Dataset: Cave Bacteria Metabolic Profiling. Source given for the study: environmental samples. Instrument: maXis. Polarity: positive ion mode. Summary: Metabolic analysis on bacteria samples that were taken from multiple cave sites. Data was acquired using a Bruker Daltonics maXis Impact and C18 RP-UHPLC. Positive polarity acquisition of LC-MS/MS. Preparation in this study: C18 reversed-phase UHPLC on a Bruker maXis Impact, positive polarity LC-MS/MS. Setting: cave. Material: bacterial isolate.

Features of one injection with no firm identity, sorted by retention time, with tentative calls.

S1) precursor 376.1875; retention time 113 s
136.0756 (100%) [C8H10NO+]
233.1283 (97%) [C13H17N2O2+]
116.0702 (37%) [C5H10NO2+]
279.1339 (23%) [C14H19N2O4+]
234.1315 (12%)
137.0788 (11%)
261.1231 (7%) [C14H17N2O3+]
119.0496 (6%) [C8H7O+]
91.0524 (5%) [C7H7+]
129.1016 (5%) [C6H13N2O+]
164.0708 (5%) [C9H10NO2+]
312.1914 (4%)
86.0955 (4%)
102.0545 (3%)
121.0643 (3%)
114.0543 (3%)
117.0732 (3%)
155.0793 (3%)
Interpretation: [M+H]+ of C19H25N3O5; a weak lead is Pro-Tyr-Pro, O=C(NC(Cc1ccc(O)cc1)C(=O)N1CCCC1C(=O)O)C1CCCN1 or something close to it. Likely class: Polypeptides.
Structure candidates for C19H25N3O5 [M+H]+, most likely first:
Pro-Tyr-Pro, O=C(NC(Cc1ccc(O)cc1)C(=O)N1CCCC1C(=O)O)C1CCCN1 (63%)
Tyr-Pro-Pro, NC(Cc1ccc(O)cc1)C(=O)N1CCCC1C(=O)N1CCCC1C(=O)O (8%)
something else (29%)

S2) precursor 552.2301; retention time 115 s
203.1026 (100%) [C8H15N2O4+]
136.0752 (75%) [C8H10NO+]
159.0765 (10%) [C6H11N2O3+]
204.1054 (9%)
366.1642 (9%)
137.0779 (7%)
187.0701 (6%)
233.1282 (4%) [C13H17N2O2+]
231.1096 (3%)
185.0896 (3%)
116.0697 (3%)
261.1235 (3%)
279.1314 (3%)
201.1214 (3%)
129.1006 (2%)
447.1885 (2%)
110.0676 (2%)
119.0470 (2%)
Interpretation: [M+H]+ of C24H33N5O10; a weak lead is CC(NC(=O)C(N)CC(=O)O)C(=O)NC(Cc1ccc(O)cc1)C(=O)N1CCCC1C(=O)NC(CO)C(=O)O or something close to it. Likely class: Polypeptides.
Structure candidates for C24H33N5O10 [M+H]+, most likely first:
CC(NC(=O)C(N)CC(=O)O)C(=O)NC(Cc1ccc(O)cc1)C(=O)N1CCCC1C(=O)NC(CO)C(=O)O (54%)
something else (46%)

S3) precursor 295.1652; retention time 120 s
136.0748 (100%) [C8H10NO+]
119.0491 (37%) [C8H7O+]
120.0800 (28%) [C8H10N+]
158.0590 (26%) [C10H8NO+]
91.0533 (24%) [C7H7+]
137.0793 (16%)
130.0630 (10%)
129.1018 (10%) [C6H13N2O+]
201.1005 (10%) [C12H13N2O+]
110.0704 (9%)
120.0522 (8%)
118.0624 (8%)
132.0439 (6%) [C8H6NO+]
103.0509 (5%) [C3H7N2O2+]
147.1107 (5%)
116.0665 (5%)
144.0821 (5%) [C10H10N+]
92.0591 (4%)
Interpretation: [M+H]+ of C15H22N2O4; probably H-Tyr-Leu-OH, CC(C)CC(NC(=O)C(N)Cc1ccc(O)cc1)C(=O)O or a near isomer. Likely class: Carboxylic acids and derivatives.
Structure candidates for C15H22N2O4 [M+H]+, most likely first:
H-Tyr-Leu-OH, CC(C)CC(NC(=O)C(N)Cc1ccc(O)cc1)C(=O)O (6%)
H-Tyr-Ile-OH, CCC(C)C(NC(=O)C(N)Cc1ccc(O)cc1)C(=O)O (5%)
something else (89%)

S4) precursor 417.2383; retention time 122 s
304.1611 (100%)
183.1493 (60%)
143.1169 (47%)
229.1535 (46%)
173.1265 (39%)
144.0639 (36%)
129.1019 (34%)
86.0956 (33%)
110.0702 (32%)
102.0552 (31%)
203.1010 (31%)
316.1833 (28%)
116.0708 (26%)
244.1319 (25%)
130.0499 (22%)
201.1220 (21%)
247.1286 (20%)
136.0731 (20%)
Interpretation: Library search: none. No formula scored well. Low-mass fragments fit 116.0708 C5H10NO2+, 102.0552 C4H8NO2+, 86.0956 C5H12N+. Commonly read as 86.0956 (leucine or isoleucine immonium), though other structures fit.

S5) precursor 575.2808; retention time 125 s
428.2127 (100%)
217.1327 (77%) [C13H17N2O+]
245.1269 (67%)
331.1620 (54%)
120.0804 (44%) [C8H10N+]
226.1181 (38%) [C10H16N3O3+]
215.1369 (38%)
244.1295 (35%) [C10H18N3O4+]
575.2787 (35%) [precursor]
227.1026 (34%)
187.1066 (33%)
217.0815 (26%)
199.1076 (25%) [C9H15N2O3+]
216.0964 (23%)
429.2134 (22%)
147.0762 (18%) [C5H11N2O3+]
218.1378 (18%)
262.1354 (18%) [C17H16N3+]
Interpretation: [M+H]+ of C27H38N6O8; probably NC(=O)CCC(NC(=O)C1CCCN1C(=O)C1CCCN1C(=O)C(N)Cc1ccccc1)C(=O)NC(CO)C(=O)O or a near isomer. Likely class: Polypeptides.
Structure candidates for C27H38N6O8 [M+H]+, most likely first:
NC(=O)CCC(NC(=O)C1CCCN1C(=O)C1CCCN1C(=O)C(N)Cc1ccccc1)C(=O)NC(CO)C(=O)O (71%)
something else (29%)

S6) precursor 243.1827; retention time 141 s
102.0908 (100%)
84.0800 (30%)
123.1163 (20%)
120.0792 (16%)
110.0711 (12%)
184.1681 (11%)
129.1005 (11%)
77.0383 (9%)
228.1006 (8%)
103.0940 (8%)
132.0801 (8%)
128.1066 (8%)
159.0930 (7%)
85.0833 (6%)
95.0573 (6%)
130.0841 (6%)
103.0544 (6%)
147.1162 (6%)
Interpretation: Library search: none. Ranked ion formulas (unconfirmed): C11H23N4O2+ 0.10. Low-mass fragments fit 84.0800 C5H10N+. Commonly read as 84.0800 (lysine or pipecolate immonium), though other structures fit.

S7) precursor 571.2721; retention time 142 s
187.1079 (100%) [C8H15N2O3+]
268.0920 (57%)
286.1024 (31%)
428.2133 (29%)
227.1038 (17%)
217.1320 (15%)
331.1611 (15%)
244.1295 (15%) [C10H18N3O4+]
367.1616 (15%)
240.0978 (14%) [C10H14N3O4+]
245.1301 (12%)
120.0806 (12%) [C8H10N+]
185.0553 (12%)
226.1190 (10%) [C10H16N3O3+]
258.1073 (10%)
199.1068 (10%) [C9H15N2O3+]
569.2928 (8%)
188.1112 (7%)
Interpretation: C24H39N6O10+; most likely C24H38N6O10 as [M+H]+. No structure assigned. This scan alone may not settle the call.

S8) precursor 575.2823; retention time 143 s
428.2135 (100%)
217.1335 (98%) [C13H17N2O+]
331.1604 (90%)
245.1278 (59%) [C14H17N2O2+]
120.0804 (48%) [C8H10N+]
226.1194 (40%) [C10H16N3O3+]
575.2811 (33%) [precursor]
244.1295 (23%) [C10H18N3O4+]
429.2173 (21%)
187.1074 (20%) [C8H15N2O3+]
216.0987 (20%) [C8H14N3O4+]
227.1039 (19%)
234.1090 (19%) [C8H16N3O5+]
199.1081 (18%) [C9H15N2O3+]
217.0824 (17%)
218.1368 (16%)
201.1232 (16%) [C9H17N2O3+]
332.1635 (16%)
Interpretation: [M+H]+ of C27H38N6O8; probably NC(=O)CCC(NC(=O)C1CCCN1C(=O)C1CCCN1C(=O)C(N)Cc1ccccc1)C(=O)NC(CO)C(=O)O or a near isomer. Likely class: Polypeptides.
Structure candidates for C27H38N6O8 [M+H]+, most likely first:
NC(=O)CCC(NC(=O)C1CCCN1C(=O)C1CCCN1C(=O)C(N)Cc1ccccc1)C(=O)NC(CO)C(=O)O (75%)
something else (25%)

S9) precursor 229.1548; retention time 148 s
125.0707 (100%) [C6H9N2O+]
181.0971 (55%) [C9H13N2O2+]
153.1024 (28%) [C8H13N2O+]
158.0961 (12%) [C11H12N+]
182.0995 (9%)
126.0730 (9%)
143.0725 (9%)
130.0649 (6%) [C9H8N+]
84.0439 (6%) [C4H6NO+]
153.0648 (5%)
110.0703 (5%)
154.0652 (5%)
154.1034 (4%)
159.0990 (4%)
168.0805 (4%)
132.0806 (4%) [C9H10N+]
188.0720 (4%)
98.0596 (3%)
Interpretation: Tentative composition C11H21N2O3+.

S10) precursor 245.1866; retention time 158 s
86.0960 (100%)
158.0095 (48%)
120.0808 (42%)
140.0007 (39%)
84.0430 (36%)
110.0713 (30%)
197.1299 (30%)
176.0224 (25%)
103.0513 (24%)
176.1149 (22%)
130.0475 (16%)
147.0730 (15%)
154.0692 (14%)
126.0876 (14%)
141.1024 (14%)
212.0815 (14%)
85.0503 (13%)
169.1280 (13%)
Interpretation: Tentative composition C12H25N2O3+. This scan alone may not settle the call. Some main peaks are unassigned, so the spectrum may be mixed.

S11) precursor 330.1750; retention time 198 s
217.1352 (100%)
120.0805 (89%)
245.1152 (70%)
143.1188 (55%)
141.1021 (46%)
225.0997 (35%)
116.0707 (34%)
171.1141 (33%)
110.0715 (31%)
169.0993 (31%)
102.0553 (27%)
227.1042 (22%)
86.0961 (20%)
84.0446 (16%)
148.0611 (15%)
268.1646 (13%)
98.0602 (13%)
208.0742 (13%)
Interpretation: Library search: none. No formula scored well. Low-mass fragments fit 116.0707 C5H10NO2+, 102.0553 C4H8NO2+, 86.0961 C5H12N+. Commonly read as 86.0961 (leucine or isoleucine immonium), though other structures fit.

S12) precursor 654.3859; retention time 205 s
427.2577 (100%)
326.2097 (31%)
428.2607 (23%)
200.1410 (22%)
211.1459 (21%)
330.2033 (20%)
229.1561 (15%)
183.1495 (13%) [C10H19N2O+]
308.1978 (11%)
216.0986 (9%)
244.1306 (9%)
228.1356 (9%) [C10H18N3O3+]
195.1139 (8%) [C10H15N2O2+]
327.2132 (7%)
233.1505 (6%)
429.2598 (5%)
126.0548 (5%) [C6H8NO2+]
325.1890 (5%)
Interpretation: [M+H]+ of C30H51N7O9; a weak lead is CCC(C)C(NC(=O)C(N)CC(N)=O)C(=O)N1CCCC1C(=O)N1CCCC1C(=O)NC(CC(C)C)C(=O)NC(C(=O)O)C(C)O or something close to it. Likely class: Polypeptides.
Structure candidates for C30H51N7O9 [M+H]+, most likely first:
CCC(C)C(NC(=O)C(N)CC(N)=O)C(=O)N1CCCC1C(=O)N1CCCC1C(=O)NC(CC(C)C)C(=O)NC(C(=O)O)C(C)O (37%)
CC(C)CC(NC(=O)C1CCCN1C(=O)C1CCCN1C(=O)C(CC(C)C)NC(=O)C(N)CC(N)=O)C(=O)NC(C(=O)O)C(C)O (6%)
something else (57%)

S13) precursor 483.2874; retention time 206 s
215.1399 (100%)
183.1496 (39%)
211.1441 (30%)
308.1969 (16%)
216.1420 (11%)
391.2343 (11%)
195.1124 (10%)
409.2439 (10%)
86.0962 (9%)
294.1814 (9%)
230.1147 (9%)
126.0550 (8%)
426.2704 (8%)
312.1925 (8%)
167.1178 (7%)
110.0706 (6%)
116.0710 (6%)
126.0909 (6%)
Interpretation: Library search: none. No formula scored well. Low-mass fragments fit 116.0710 C5H10NO2+, 86.0962 C5H12N+.

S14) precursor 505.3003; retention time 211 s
229.1540 (100%) [C11H21N2O3+]
136.0745 (30%)
249.1587 (14%)
183.1483 (11%) [C10H19N2O+]
230.1559 (10%)
201.1227 (8%) [C9H17N2O3+]
110.0699 (8%) [C5H8N3+]
86.0958 (7%) [C5H12N+]
212.1025 (7%) [C9H14N3O3+]
167.0796 (5%)
211.1432 (5%) [C11H19N2O2+]
137.0784 (5%)
116.0691 (4%)
235.1167 (4%)
129.1034 (4%) [C6H13N2O+]
184.1050 (3%)
226.1173 (3%)
120.0781 (3%)
Interpretation: [M+H]+ of C26H40N4O6; a weak lead is CCC(C)C(NC(=O)C1CCCN1C(=O)C(NC(=O)C(N)Cc1ccc(O)cc1)C(C)CC)C(=O)O or something close to it.
Structure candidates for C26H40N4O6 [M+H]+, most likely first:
CCC(C)C(NC(=O)C1CCCN1C(=O)C(NC(=O)C(N)Cc1ccc(O)cc1)C(C)CC)C(=O)O (38%)
CCC(C)C(NC(=O)C1CCCN1C(=O)C(CC(C)C)NC(=O)C(N)Cc1ccc(O)cc1)C(=O)O (in silico) (3%)
CCC(C)C(NC(=O)C(N)Cc1ccc(O)cc1)C(=O)N1CCCC1C(=O)NC(CC(C)C)C(=O)O (in silico) (3%)
something else (56%)

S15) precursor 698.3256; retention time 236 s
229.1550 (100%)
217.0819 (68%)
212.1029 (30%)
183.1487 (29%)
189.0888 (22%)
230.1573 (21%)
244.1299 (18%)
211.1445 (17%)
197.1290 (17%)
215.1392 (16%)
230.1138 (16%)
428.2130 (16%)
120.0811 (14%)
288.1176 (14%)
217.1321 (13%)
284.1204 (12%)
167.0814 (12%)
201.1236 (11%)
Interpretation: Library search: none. No formula scored well.

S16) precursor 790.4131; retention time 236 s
383.2292 (100%)
790.4129 (92%) [precursor]
229.1552 (88%) [C11H21N2O3+]
286.1763 (30%)
261.1237 (23%) [C14H17N2O3+]
233.1283 (22%) [C13H17N2O2+]
384.2320 (21%)
530.2965 (17%)
155.0811 (17%) [C7H11N2O2+]
120.0804 (12%) [C8H10N+]
245.1281 (12%) [C14H17N2O2+]
408.1910 (10%)
136.0755 (10%) [C8H10NO+]
217.1338 (9%) [C13H17N2O+]
505.2446 (7%)
252.1336 (7%) [C12H18N3O3+]
230.1572 (7%)
562.2650 (6%)
Interpretation: [M+H]+ of C41H55N7O9; probably CCC(C)C(NC(=O)C1CCCN1C(=O)CNC(=O)C1CCCN1C(=O)C(Cc1ccccc1)NC(=O)C1CCCN1C(=O)C(N)Cc1ccc(O)cc1)C(=O)O or a near isomer.
Structure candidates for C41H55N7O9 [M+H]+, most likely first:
CCC(C)C(NC(=O)C1CCCN1C(=O)CNC(=O)C1CCCN1C(=O)C(Cc1ccccc1)NC(=O)C1CCCN1C(=O)C(N)Cc1ccc(O)cc1)C(=O)O (72%)
something else (28%)

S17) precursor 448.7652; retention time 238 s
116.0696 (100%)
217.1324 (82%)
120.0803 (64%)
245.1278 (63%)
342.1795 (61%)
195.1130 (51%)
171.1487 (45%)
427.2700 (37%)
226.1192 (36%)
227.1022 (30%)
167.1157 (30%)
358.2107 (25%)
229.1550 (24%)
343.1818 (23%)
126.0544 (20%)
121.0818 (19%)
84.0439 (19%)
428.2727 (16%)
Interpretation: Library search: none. No formula scored well. Low-mass fragments fit 116.0696 C5H10NO2+.

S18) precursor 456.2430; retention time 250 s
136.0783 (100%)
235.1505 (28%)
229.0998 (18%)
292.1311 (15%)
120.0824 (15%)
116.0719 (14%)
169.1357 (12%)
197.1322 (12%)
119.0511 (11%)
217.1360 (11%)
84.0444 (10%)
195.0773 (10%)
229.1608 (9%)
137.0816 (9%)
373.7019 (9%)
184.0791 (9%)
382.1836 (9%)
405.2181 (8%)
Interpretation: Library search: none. No formula scored well. Low-mass fragments fit 116.0719 C5H10NO2+.

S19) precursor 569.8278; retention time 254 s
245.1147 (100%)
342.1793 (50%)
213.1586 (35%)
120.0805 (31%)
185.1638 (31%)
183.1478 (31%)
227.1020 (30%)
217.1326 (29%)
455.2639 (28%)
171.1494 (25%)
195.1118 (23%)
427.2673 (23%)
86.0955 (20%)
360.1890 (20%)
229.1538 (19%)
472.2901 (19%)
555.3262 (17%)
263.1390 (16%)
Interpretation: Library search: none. No formula scored well. Low-mass fragments fit 86.0955 C5H12N+. Commonly read as 86.0955 (leucine or isoleucine immonium), though other structures fit.

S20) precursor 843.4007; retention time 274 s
843.4008 (100%) [precursor]
245.1133 (6%)
229.1543 (5%)
200.1397 (5%)
344.1856 (4%)
771.4129 (4%)
230.1133 (3%)
197.1297 (3%)
583.3206 (3%)
326.2086 (3%)
215.1384 (3%)
263.1414 (3%)
345.1817 (3%)
246.1149 (3%)
453.2455 (2%)
620.3294 (2%)
169.1344 (2%) [C9H17N2O+]
244.1292 (2%)
Interpretation: Tentative composition C41H56N8NaO10+. This ion alone may not settle the call.

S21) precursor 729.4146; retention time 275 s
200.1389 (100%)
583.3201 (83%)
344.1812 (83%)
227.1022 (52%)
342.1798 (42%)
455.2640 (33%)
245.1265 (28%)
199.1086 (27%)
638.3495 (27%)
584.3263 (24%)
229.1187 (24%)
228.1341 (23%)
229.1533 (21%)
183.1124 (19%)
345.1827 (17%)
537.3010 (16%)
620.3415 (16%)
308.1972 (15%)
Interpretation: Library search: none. No formula scored well. Losses from the precursor: C3H9NO2 to 638.3495.

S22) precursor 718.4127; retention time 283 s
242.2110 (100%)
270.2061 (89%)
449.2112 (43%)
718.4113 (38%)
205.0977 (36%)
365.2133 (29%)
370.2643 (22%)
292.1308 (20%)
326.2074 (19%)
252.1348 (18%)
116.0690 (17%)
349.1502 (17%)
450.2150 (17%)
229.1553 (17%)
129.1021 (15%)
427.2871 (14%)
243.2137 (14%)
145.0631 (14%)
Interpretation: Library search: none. Ranked ion formulas (unconfirmed): C37H61NNaO11+ 0.08. Low-mass fragments fit 116.0690 C5H10NO2+.

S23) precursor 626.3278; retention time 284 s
273.1334 (100%)
301.1281 (63%)
183.1490 (56%) [C10H19N2O+]
211.1450 (44%) [C11H19N2O2+]
623.0333 (40%)
274.1353 (22%)
398.1808 (18%)
624.0289 (17%)
206.0561 (16%) [C9H8N3O3+]
302.1355 (16%)
326.2069 (15%)
541.0126 (13%)
229.1526 (11%) [C11H21N2O3+]
178.0594 (11%)
184.1511 (10%)
116.0708 (9%) [C5H10NO2+]
327.2058 (9%)
110.0704 (8%) [C5H8N3+]
Interpretation: C31H44N7O7+; most likely C31H43N7O7 as [M+H]+. No structure assigned.

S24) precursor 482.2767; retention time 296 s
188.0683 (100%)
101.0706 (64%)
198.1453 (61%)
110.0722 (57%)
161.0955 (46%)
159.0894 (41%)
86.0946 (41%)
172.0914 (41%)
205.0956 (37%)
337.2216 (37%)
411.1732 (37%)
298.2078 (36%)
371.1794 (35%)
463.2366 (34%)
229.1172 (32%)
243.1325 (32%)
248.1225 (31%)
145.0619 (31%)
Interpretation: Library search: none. No formula scored well. Low-mass fragments fit 101.0706 C4H9N2O+, 86.0946 C5H12N+. Commonly read as 86.0946 (leucine or isoleucine immonium), though other structures fit.

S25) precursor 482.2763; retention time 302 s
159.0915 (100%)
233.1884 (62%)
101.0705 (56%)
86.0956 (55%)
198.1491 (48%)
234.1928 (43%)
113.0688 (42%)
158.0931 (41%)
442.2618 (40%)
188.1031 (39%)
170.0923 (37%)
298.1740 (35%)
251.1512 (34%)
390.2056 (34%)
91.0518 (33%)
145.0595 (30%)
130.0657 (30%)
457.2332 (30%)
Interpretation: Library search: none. No formula scored well. Low-mass fragments fit 145.0595 C5H9N2O3+, 130.0657 C9H8N+, 101.0705 C4H9N2O+, 86.0956 C5H12N+. Commonly read as 130.0657 (indole methylene), 86.0956 (leucine or isoleucine immonium), though other structures fit.
